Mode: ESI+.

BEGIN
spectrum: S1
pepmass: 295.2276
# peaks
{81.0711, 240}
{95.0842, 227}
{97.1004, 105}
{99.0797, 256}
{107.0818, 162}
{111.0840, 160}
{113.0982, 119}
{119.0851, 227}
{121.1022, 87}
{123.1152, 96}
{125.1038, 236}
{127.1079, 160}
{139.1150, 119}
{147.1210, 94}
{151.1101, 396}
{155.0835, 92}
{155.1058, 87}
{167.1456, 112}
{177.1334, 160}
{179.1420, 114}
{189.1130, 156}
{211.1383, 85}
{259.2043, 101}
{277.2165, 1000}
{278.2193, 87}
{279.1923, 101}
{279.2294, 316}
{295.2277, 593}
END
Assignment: The ion is C18H31O3+. RT 5.1 min.

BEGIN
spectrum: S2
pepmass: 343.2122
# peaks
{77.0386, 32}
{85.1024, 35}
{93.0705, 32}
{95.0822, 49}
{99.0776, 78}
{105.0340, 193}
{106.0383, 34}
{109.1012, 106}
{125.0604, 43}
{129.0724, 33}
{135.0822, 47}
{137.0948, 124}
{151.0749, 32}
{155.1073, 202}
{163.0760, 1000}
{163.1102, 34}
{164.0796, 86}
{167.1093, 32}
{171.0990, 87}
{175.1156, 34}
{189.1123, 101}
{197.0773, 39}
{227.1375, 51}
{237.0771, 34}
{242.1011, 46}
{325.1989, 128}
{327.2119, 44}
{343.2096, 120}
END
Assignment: Best ion formula, uncertain: C18H31O6+. A better scan would help confirm this. RT 5.1 min.
Ranked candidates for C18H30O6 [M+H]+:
CCCC1(O)C(CC)C(=O)C(C(=O)OCC)C(C)C1C(=O)OCC, p=0.06
COC1COC(=O)CCCC(C)C(OC)COC(=O)CC=CC1C, p=0.05
something else, p=0.89
Peak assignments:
105.0340 = C7H5O+
109.1012 = C8H13+
125.0604 = C7H9O2+
155.1073 = C9H15O2+
163.0760 = C10H11O2+
189.1123 = C9H17O4+
343.2096 = C18H31O6+ (precursor)

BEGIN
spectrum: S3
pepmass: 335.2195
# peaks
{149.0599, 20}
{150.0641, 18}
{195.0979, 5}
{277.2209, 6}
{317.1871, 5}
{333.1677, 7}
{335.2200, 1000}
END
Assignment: The ion is C18H32NaO4+. A better scan would help confirm this. RT 5.1 min.
Peak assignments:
149.0599 = C9H9O2+
335.2200 = C18H32NaO4+ (precursor)

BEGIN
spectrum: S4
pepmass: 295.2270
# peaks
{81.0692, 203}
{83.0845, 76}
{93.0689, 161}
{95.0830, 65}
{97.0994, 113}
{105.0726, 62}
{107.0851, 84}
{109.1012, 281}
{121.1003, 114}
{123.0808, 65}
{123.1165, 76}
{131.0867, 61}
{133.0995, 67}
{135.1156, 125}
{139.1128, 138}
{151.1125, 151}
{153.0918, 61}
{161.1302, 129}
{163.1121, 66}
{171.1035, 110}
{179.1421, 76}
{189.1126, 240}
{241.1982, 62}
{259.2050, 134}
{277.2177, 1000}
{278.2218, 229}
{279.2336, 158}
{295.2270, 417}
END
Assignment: The ion is C18H31O3+. A better scan would help confirm this. RT 5.1 min.

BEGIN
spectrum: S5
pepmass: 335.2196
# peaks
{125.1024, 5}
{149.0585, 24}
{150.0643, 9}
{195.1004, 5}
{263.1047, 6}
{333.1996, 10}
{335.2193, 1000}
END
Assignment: The ion is C18H32NaO4+. A better scan would help confirm this. RT 5.1 min.

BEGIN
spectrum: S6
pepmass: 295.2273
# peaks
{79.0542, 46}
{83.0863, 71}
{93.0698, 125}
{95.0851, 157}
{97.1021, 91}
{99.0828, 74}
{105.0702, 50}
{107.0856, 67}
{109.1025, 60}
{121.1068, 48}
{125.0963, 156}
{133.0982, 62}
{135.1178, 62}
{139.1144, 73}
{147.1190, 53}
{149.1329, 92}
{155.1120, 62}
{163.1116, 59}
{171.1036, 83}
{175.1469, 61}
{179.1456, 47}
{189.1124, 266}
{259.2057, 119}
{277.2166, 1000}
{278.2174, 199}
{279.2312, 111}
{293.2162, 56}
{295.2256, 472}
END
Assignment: Ion C18H31O3+, likely [M+H]+ of C18H30O3; structure open. RT 5.1 min.
Peak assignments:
79.0542 = C6H7+
83.0863 = C6H11+
93.0698 = C7H9+
95.0851 = C7H11+
97.1021 = C7H13+
105.0702 = C8H9+
107.0856 = C8H11+
125.0963 = C8H13O+
135.1178 = C10H15+
149.1329 = C11H17+
163.1116 = C11H15O+
259.2057 = C18H27O+ (2 H2O lost)
277.2166 = C18H29O2+ (H2O lost)
295.2256 = C18H31O3+ (precursor)

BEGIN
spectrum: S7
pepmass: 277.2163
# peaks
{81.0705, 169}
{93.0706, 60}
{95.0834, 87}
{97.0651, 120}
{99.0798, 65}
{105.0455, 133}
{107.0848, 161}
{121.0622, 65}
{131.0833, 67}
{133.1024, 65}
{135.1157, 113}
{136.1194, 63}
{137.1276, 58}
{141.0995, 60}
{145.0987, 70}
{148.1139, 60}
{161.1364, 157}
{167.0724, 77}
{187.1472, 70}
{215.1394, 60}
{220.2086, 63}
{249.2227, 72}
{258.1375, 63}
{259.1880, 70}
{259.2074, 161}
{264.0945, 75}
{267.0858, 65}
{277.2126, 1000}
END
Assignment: Small ions: 107.0848 C8H11+, 97.0651 C6H9O+, 81.0705 C6H9+. No formula scored well. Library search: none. RT 5.1 min.

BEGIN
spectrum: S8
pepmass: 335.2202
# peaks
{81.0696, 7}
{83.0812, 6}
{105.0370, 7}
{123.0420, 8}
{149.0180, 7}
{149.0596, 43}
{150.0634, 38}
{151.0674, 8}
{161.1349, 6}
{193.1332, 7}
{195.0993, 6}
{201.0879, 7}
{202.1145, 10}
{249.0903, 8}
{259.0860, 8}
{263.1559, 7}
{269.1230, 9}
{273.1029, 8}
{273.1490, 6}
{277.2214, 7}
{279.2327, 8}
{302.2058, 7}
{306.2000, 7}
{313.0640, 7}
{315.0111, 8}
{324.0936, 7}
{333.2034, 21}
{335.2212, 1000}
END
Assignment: The ion is C18H32NaO4+. A better scan would help confirm this. RT 5.1 min.

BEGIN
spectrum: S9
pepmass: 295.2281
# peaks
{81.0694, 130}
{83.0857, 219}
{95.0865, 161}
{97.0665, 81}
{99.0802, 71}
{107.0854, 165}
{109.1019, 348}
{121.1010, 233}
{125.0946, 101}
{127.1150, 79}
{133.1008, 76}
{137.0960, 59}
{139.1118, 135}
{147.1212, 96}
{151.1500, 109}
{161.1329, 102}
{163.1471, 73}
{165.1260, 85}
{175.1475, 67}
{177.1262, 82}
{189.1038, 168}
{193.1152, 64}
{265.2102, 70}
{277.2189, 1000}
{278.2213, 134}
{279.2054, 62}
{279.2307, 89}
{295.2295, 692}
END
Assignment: Small ions: 161.1329 C12H17+, 139.1118 C9H15O+, 137.0960 C9H13O+, 133.1008 C10H13+, 121.1010 C9H13+, 109.1019 C8H13+, 107.0854 C8H11+, 99.0802 C6H11O+, 83.0857 C6H11+, 81.0694 C6H9+. No formula scored well. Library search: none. RT 5.1 min.

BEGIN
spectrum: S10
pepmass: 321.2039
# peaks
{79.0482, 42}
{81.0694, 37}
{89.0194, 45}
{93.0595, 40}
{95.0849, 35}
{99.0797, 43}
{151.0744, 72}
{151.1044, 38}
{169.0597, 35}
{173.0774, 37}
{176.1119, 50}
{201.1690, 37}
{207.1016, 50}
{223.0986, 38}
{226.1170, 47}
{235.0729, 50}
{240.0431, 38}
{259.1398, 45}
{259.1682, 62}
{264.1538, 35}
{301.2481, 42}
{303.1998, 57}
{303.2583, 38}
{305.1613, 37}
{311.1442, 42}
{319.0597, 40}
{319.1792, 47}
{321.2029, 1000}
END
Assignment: The ion is C17H30NaO4+. This ion alone may not settle the call. RT 5.1 min.

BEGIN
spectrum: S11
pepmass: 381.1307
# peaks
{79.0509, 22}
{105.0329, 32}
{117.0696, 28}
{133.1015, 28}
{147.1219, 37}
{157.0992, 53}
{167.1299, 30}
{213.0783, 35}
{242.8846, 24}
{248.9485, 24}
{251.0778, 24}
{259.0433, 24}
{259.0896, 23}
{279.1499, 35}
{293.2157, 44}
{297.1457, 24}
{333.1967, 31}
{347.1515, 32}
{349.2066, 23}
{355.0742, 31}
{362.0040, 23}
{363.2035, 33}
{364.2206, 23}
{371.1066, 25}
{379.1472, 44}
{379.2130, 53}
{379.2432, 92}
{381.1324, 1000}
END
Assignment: Best ion formula, uncertain: C20H22NaO6+. RT 5.1 min.

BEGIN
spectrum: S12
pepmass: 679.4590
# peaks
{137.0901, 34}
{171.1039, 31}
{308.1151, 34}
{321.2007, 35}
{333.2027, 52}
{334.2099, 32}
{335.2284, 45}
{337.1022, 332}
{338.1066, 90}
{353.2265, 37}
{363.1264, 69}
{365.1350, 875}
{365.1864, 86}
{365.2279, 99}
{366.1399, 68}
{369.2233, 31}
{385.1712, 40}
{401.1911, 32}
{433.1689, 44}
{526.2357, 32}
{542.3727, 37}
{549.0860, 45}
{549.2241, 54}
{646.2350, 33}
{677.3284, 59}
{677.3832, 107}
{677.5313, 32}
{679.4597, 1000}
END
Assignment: Best ion formula, uncertain: C33H68NaO12+. This ion alone may not settle the call. RT 5.2 min.

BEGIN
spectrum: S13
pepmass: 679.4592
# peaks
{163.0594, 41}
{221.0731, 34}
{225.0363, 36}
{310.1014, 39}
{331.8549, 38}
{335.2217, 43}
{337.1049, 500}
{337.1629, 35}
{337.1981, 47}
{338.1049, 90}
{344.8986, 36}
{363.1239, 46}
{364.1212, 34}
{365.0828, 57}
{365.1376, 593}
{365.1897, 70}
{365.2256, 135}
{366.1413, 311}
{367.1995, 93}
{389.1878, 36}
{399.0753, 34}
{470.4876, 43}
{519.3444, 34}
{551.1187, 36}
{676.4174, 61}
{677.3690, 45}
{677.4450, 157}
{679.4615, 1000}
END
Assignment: Best ion formula, uncertain: C33H68NaO12+. This ion alone may not settle the call. RT 5.2 min.

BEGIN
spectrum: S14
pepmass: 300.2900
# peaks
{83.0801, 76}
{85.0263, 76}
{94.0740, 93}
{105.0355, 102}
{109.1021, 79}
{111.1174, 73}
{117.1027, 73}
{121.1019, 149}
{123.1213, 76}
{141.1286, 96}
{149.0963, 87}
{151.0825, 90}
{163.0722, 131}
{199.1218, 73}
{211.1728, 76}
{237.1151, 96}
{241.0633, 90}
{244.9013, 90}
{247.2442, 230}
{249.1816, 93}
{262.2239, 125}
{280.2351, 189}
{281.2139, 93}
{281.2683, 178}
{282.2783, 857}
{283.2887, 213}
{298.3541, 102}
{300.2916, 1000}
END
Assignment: Mass differences fit H2O to 282.2783. Small ions: 111.1174 C8H15+. Ranked ion formulas (unconfirmed): C18H38NO2+, score 0.31. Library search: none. RT 5.2 min.

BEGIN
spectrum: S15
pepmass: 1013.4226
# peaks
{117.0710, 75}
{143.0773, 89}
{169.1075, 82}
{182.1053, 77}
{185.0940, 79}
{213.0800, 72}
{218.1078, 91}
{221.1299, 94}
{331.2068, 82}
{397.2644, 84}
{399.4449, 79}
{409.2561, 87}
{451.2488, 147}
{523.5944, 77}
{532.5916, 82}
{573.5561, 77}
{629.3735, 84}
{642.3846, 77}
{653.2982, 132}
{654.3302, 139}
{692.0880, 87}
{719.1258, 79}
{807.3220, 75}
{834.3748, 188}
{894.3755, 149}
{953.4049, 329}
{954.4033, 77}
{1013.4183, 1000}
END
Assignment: Best ion formula, uncertain: C46H70NaO23+. A better scan would help confirm this. RT 5.2 min.
Peak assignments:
185.0940 = C11H14NaO+
331.2068 = C24H27O+
409.2561 = C21H38NaO6+
451.2488 = C28H35O5+
629.3735 = C29H57O14+
653.2982 = C27H50NaO16+
719.1258 = C26H32NaO22+
807.3220 = C34H56NaO20+
834.3748 = C35H62O22+•
894.3755 = C40H62O22+•
953.4049 = C46H65O21+ (H5NaO2 lost)
954.4033 = C44H67NaO21+•
1013.4183 = C46H70NaO23+ (precursor)

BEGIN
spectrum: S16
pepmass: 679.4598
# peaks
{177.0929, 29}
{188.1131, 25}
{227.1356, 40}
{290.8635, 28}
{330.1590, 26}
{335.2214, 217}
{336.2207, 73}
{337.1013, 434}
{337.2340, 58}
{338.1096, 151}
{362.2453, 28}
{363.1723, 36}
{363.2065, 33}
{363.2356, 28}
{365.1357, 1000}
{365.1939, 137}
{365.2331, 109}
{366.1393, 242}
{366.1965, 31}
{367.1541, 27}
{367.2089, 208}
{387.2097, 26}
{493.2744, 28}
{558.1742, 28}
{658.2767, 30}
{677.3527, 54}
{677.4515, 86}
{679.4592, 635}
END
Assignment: Best ion formula, uncertain: C33H68NaO12+. This ion alone may not settle the call. RT 5.2 min.

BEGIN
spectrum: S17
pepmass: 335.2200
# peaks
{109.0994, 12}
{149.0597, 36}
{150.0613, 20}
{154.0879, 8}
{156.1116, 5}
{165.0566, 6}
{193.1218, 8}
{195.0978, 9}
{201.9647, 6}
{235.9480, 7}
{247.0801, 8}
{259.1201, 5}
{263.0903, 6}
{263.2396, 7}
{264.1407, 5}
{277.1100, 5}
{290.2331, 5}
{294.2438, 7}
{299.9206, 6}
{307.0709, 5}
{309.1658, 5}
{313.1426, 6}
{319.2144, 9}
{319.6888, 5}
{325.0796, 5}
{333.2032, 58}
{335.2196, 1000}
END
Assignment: Best ion formula, uncertain: C18H32NaO4+. RT 5.2 min.

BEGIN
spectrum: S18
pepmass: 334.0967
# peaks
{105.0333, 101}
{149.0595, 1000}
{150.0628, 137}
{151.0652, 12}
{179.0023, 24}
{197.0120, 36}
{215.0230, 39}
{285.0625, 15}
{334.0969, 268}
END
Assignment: No formula scored well. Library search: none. RT 5.3 min.

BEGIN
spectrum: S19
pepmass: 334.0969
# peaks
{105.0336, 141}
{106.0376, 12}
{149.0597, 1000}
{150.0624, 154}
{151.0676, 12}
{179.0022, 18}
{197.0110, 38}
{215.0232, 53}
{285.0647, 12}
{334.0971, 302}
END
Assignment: No formula scored well. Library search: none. RT 5.3 min.

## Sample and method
Source: Homo sapiens
MS platform: maXis
Material: feces
Study: Danone fermentation study
Repository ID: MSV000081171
